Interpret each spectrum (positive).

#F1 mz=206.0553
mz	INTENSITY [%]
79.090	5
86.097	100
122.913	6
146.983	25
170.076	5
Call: Tentatively Phosphocholine, C[N+](C)(C)CCOP(=O)([O-])O (C5H14NO4P, [M+Na]+). (p = 0.69). tR 0.7 min.
Peak formulas, by exact mass: 86.097 C5H12N+
Chance of each structure for C5H14NO4P [M+Na]+: Phosphocholine, C[N+](C)(C)CCOP(=O)([O-])O 0.69 | other 0.31

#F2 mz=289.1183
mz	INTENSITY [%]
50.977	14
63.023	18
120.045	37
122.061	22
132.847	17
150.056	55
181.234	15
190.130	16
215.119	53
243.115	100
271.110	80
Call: Ion C15H17N2O4+, likely [M+H]+ of C15H16N2O4; structure open. tR 1.3 min.

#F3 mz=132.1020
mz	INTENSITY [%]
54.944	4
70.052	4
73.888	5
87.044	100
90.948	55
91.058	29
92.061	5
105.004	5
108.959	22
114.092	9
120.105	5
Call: Composition C6H14NO2+; not identified further. Much of the strong signal is not assigned to this ion. tR 0.9 min.

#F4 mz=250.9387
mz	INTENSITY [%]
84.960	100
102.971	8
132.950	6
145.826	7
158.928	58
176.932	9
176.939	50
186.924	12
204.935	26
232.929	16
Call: Likely inorganic or metal-containing ion. (p = 0.80). tR 0.5 min.

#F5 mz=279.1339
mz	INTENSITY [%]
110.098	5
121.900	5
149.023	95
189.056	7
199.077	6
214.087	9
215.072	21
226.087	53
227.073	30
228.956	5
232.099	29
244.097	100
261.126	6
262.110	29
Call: Best ion formula, uncertain: C14H19N2O4+. (p = 0.73). tR 3.8 min.
Peak formulas, by exact mass: 149.023 C8H5O3+ | 189.056 C11H9O3+ (loss of C3H10N2O) | 226.087 C14H12NO2+ (loss of 2 H2O + NH3) | 244.097 C14H14NO3+ (loss of H2O + NH3)

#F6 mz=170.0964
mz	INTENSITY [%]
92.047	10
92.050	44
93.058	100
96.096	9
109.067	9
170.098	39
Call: Composition C12H12N+; not identified further. Class: Benzene and substituted derivatives. A better scan would help confirm this. (p = 0.98). tR 0.9 min.
Peak formulas, by exact mass: 92.050 C6H6N+ (loss of C6H6) | 93.058 C6H7N+• | 170.098 precursor

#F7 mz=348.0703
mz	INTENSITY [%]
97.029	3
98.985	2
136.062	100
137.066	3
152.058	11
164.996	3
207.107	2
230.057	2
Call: [M+H]+ of C10H14N5O7P, probably adenosine 5'-monophosphate, Nc1ncnc2c1ncn2C1OC(COP(=O)(O)O)C(O)C1O. (p = 0.78). tR 3.8 min.
Peak formulas, by exact mass: 136.062 C5H6N5+ protonated adenine
Chance of each structure for C10H14N5O7P [M+H]+: adenosine 5'-monophosphate, Nc1ncnc2c1ncn2C1OC(COP(=O)(O)O)C(O)C1O 0.78 | 2'-Adenylic acid, Nc1ncnc2c1ncn2C1OC(CO)C(O)C1OP(=O)(O)O 0.05 | 3'-AMP, Nc1ncnc2c1ncn2C1OC(CO)C(OP(=O)(O)O)C1O 0.04 | 7-(5-O-phosphono-ribofuranosyl)-7H-purin-2-amine, N=c1nc2ncn(C3OC(COP(=O)(O)O)C(O)C3O)c2c[nH]1 0.03 | other 0.10

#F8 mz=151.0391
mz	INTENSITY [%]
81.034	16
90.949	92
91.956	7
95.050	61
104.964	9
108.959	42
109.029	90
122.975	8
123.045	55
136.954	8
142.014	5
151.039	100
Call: Composition C8H7O3+; not identified further. This ion alone may not settle the call. (p = 0.97). tR 1.7 min.
Peak formulas, by exact mass: 81.034 C5H5O+ (loss of C3H2O2) | 95.050 C6H7O+ (loss of C2O2) | 109.029 C6H5O2+ (loss of C2H2O) | 123.045 C7H7O2+ (loss of CO) | 151.039 precursor

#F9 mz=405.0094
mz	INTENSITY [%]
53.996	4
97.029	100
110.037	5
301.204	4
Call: Tentatively Uridine 5'-diphosphate, O=c1ccn(C2OC(COP(=O)(O)OP(=O)(O)O)C(O)C2O)c(=O)[nH]1 (C9H14N2O12P2, [M+H]+). Class: Pyrimidine nucleotides. (p = 0.63). tR 1.8 min.
Peak formulas, by exact mass: 97.029 C5H5O2+
Chance of each structure for C9H14N2O12P2 [M+H]+: Uridine 5'-diphosphate, O=c1ccn(C2OC(COP(=O)(O)OP(=O)(O)O)C(O)C2O)c(=O)[nH]1 0.63 | O=c1ccn(C2OC(COP(=O)(O)O)C(OP(=O)(O)O)C2O)c(=O)[nH]1 0.11 | O=c1cc(P(=O)(O)O)n(C2OC(COP(=O)(O)O)C(O)C2O)c(=O)[nH]1 0.04 | other 0.22

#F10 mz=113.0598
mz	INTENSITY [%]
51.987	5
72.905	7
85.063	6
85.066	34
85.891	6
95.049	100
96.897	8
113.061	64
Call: Ion C6H9O2+, likely [M+H]+ of C6H8O2; structure open. (p = 0.85). tR 3.6 min.
Peak formulas, by exact mass: 85.066 C5H9O+ (loss of CO) | 95.049 C6H7O+ (loss of H2O) | 113.061 precursor
Chance of each structure for C6H8O2 [M+H]+: 2-Hydroxy-3-methyl-2-cyclopenten-1-one, CC1=C(O)C(=O)CC1 0.17 | 2,5-Dimethylfuran-3(2H)-one, CC1=CC(=O)C(C)O1 0.04 | 1,2-Cyclohexanedione, O=C1CCCCC1=O 0.04 | other 0.75

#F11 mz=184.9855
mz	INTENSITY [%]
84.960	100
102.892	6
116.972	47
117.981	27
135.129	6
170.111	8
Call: Likely inorganic or metal-containing ion. (p = 0.65). tR 0.5 min.

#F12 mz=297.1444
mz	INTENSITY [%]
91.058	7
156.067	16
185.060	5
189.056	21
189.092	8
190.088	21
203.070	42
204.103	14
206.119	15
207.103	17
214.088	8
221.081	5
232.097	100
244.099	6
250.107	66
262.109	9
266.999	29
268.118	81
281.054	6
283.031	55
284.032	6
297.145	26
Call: Best ion formula, uncertain: C14H21N2O5+. (p = 0.60). tR 0.5 min.
Peak formulas, by exact mass: 185.060 C12H9O2+ | 203.070 C12H11O3+ (loss of C2H10N2O2) | 221.081 C12H13O4+ (loss of C2H8N2O) | 232.097 C13H14NO3+ (loss of CH7NO2) | 250.107 C13H16NO4+ (loss of CH5NO) | 268.118 C13H18NO5+ (loss of CH3N) | 297.145 precursor
Chance of each structure for C14H17NO5 [M+NH4]+: C=C1C(O)C2(C(=O)N1OC)C(=CCC)C=CC(=O)C2O 0.15 | other 0.85

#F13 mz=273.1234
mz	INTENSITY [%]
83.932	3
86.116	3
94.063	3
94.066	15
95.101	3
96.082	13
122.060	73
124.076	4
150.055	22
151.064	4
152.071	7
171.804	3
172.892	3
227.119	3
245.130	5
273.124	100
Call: Ion C15H17N2O3+, likely [M+H]+ of C15H16N2O3; structure open. (p = 0.86). tR 3.4 min.
Peak formulas, by exact mass: 94.066 C6H8N+ | 96.082 C6H10N+ | 122.060 C7H8NO+ | 124.076 C7H10NO+ | 150.055 C8H8NO2+ | 152.071 C8H10NO2+ | 273.124 precursor

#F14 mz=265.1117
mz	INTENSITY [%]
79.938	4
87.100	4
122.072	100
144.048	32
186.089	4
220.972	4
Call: Best ion formula, uncertain: C12H17N4OS+. Class: Diazines. (p = 0.85). tR 1.1 min.
Peak formulas, by exact mass: 144.048 C6H10NOS+

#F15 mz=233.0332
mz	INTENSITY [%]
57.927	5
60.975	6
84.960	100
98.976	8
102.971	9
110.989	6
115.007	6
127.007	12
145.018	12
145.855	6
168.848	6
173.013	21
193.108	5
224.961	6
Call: Likely inorganic or metal-containing ion. (p = 0.65). tR 3.6 min.

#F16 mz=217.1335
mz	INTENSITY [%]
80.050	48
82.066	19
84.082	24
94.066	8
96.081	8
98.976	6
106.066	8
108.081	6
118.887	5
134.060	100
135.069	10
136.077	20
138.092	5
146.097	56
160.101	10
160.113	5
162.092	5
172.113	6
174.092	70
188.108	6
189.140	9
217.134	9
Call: Ion C13H17N2O+, likely [M+H]+ of C13H16N2O; structure open. (p = 0.75). tR 3.9 min.
Peak formulas, by exact mass: 80.050 C5H6N+ | 82.066 C5H8N+ | 84.082 C5H10N+ | 94.066 C6H8N+ | 96.081 C6H10N+ | 106.066 C7H8N+ | 108.081 C7H10N+ | 134.060 C8H8NO+ (loss of C5H9N) | 138.092 C8H12NO+ (loss of C5H5N) | 146.097 C10H12N+ (loss of C3H5NO) | 162.092 C10H12NO+ (loss of C3H5N) | 174.092 C11H12NO+ (loss of C2H5N) | 188.108 C12H14NO+ (loss of CH3N) | 217.134 precursor

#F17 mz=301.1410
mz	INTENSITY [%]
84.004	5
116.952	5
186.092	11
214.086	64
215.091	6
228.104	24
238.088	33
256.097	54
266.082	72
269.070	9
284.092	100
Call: Composition C16H22NaO4+; not identified further. This ion alone may not settle the call. Much of the strong signal is not assigned to this ion. tR 4.1 min.

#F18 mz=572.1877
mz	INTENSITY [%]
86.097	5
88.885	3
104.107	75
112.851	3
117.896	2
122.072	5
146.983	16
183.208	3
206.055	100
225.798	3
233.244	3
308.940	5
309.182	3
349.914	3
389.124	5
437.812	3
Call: Low-mass fragments fit 104.107 C5H14NO+, 86.097 C5H12N+. tR 0.7 min.

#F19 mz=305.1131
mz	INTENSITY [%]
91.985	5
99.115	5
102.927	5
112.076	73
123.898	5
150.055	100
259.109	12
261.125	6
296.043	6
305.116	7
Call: Best ion formula, uncertain: C15H17N2O5+. (p = 0.57). tR 2.9 min.
Peak formulas, by exact mass: 112.076 C6H10NO+ | 150.055 C8H8NO2+ | 305.116 precursor
Chance of each structure for C15H16N2O5 [M+H]+: O=C1COc2cc(C(=O)NC3CCC(C(=O)O)C3)ccc2N1 0.06 | O=C1COc2ccc(C(=O)NC3CCC(C(=O)O)C3)cc2N1 0.04 | other 0.90

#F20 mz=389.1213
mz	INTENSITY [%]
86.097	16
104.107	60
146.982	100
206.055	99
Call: Best ion formula, uncertain: C10H28N2NaO8P2+. (p = 0.85). tR 0.7 min.
Peak formulas, by exact mass: 86.097 C5H12N+ | 104.107 C5H14NO+ | 206.055 C5H14NNaO4P+

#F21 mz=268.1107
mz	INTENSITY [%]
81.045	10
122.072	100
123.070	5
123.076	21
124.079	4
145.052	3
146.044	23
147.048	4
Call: Low-mass fragments fit 122.072 C6H8N3+, 81.045 C4H5N2+. tR 0.7 min.

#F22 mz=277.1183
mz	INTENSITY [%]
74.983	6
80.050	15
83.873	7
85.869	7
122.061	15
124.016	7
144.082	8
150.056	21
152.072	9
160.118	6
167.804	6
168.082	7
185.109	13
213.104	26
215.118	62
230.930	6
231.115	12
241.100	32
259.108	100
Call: Ion C14H17N2O4+, likely [M+H]+ of C14H16N2O4; structure open. (p = 0.82). tR 1.0 min.
Peak formulas, by exact mass: 80.050 C5H6N+ | 122.061 C7H8NO+ | 144.082 C10H10N+ | 150.056 C8H8NO2+ | 152.072 C8H10NO2+ | 168.082 C12H10N+ | 215.118 C13H15N2O+ (loss of CH2O3) | 259.108 C14H15N2O3+ (loss of H2O)

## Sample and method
Mass spectrometer: Thermo Fusion
Material: metabolite standards
Run type: standard
Project: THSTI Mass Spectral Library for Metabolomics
Tags: metabolomics, standards
